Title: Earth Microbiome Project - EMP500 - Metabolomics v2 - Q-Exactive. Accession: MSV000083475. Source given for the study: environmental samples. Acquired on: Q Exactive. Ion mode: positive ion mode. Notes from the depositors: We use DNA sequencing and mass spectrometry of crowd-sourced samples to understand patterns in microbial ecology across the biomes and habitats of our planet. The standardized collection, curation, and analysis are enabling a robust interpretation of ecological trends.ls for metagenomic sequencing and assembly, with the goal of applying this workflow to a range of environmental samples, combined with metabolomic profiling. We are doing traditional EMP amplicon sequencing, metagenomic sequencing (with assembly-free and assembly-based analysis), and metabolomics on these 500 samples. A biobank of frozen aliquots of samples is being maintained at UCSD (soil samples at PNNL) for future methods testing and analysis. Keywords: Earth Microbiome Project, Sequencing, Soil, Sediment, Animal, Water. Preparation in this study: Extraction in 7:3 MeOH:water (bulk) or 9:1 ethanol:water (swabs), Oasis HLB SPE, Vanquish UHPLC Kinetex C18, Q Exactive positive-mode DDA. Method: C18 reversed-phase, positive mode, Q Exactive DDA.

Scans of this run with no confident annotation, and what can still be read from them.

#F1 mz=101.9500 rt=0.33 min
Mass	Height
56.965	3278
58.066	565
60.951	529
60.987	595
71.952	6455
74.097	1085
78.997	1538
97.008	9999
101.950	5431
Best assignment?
Reads as calcium adduct ion (CaNO3+).

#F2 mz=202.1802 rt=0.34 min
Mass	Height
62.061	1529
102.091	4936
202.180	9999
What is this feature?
Fragment formulas: 102.091 C5H12NO+, 62.061 C2H8NO+. [M+H]+ of C11H23NO2, probably 4-Hydroxy-1-(2-hydroxyethyl)-2,2,6,6-tetramethylpiperidine, CC1(C)CC(O)CC(C)(C)N1CCO. Class: Piperidines.
Chance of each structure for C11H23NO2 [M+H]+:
4-Hydroxy-1-(2-hydroxyethyl)-2,2,6,6-tetramethylpiperidine, CC1(C)CC(O)CC(C)(C)N1CCO 78%
1-(2-hydroxyethyl)-2,2,5,6-tetramethylpiperidin-4-ol, CC1C(O)CC(C)(C)N(CCO)C1C 4%
1-(2-hydroxyethyl)-2,2,5,5-tetramethylpiperidin-4-ol, CC1(C)CN(CCO)C(C)(C)CC1O 4%
not listed 14%

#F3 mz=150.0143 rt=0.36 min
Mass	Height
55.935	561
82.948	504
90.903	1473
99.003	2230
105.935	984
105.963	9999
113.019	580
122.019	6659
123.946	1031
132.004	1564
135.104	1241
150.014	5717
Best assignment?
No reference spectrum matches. No confident formula. Precursor loses H2O to 132.004, CO to 122.019.

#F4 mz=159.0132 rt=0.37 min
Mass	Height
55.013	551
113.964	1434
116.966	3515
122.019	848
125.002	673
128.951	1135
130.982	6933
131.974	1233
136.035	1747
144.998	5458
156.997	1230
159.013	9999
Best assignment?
Reads as inorganic or metal-containing ion.

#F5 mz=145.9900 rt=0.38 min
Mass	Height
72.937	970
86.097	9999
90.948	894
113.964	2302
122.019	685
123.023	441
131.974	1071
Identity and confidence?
Reads as iron adduct ion (FeC3H8NO2+).

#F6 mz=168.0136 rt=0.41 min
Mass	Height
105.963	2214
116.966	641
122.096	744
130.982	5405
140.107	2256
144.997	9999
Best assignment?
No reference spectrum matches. No confident formula.

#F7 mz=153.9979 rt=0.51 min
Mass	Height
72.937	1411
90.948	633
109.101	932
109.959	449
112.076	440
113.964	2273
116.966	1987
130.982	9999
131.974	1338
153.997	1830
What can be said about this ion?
Reads as inorganic or metal-containing ion.

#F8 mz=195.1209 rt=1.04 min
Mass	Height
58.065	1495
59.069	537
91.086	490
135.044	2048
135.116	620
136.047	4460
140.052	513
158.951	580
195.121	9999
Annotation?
Ion formula probably C11H16NO2+. The selected precursor is its M+1 isotope peak.

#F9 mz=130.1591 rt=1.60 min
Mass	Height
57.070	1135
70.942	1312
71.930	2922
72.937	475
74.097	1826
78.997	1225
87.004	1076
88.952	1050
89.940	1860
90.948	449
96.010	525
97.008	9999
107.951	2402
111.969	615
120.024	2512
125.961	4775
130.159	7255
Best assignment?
Ion formula probably C8H20N+. Some main peaks are unassigned, so the spectrum may be mixed.

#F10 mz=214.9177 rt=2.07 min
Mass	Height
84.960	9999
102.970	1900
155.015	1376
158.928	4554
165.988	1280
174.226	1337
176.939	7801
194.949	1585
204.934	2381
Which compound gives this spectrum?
Reads as inorganic or metal-containing ion.

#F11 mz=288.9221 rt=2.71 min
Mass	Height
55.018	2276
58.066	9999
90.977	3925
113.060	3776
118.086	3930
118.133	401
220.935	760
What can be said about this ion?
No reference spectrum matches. No confident formula. Low-mass fragments fit 58.066 C3H8N+, 55.018 C3H3O+.

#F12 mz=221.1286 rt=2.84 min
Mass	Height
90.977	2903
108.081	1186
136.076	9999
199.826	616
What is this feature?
Main product ions: 136.076 C8H10NO+, 108.081 C7H10N+. Ion C12H17N2O2+, likely [M+H]+ of C12H16N2O2; structure open.

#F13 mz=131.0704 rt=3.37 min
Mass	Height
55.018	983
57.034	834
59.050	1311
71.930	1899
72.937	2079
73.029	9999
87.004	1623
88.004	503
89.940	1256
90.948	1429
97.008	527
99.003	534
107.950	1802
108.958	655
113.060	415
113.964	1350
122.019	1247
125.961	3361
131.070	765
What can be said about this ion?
Fragment formulas: 113.060 C6H9O2+, 73.029 C3H5O2+, 59.050 C3H7O+, 57.034 C3H5O+, 55.018 C3H3O+. Ion formula probably C6H11O3+. Some main peaks are unassigned, so the spectrum may be mixed.

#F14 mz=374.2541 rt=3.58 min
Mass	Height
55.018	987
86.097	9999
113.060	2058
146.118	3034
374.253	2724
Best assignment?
Ion C19H36NO6+, likely [M+H]+ of C19H35NO6; structure open. This scan alone may not settle the call.

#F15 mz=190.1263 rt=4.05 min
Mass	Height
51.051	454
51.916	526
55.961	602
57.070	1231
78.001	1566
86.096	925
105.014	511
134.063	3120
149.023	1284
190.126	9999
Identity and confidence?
Fragment formulas: 134.063 C5H12NOS+, 78.001 CH4NOS+, 57.070 C4H9+. Ion C9H20NOS+, likely [M+H]+ of C9H19NOS; structure open.

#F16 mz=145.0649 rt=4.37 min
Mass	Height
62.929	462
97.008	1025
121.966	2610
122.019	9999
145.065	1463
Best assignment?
Composition C10H9O+; not identified further. This scan alone may not settle the call. Some main peaks are unassigned, so the spectrum may be mixed.
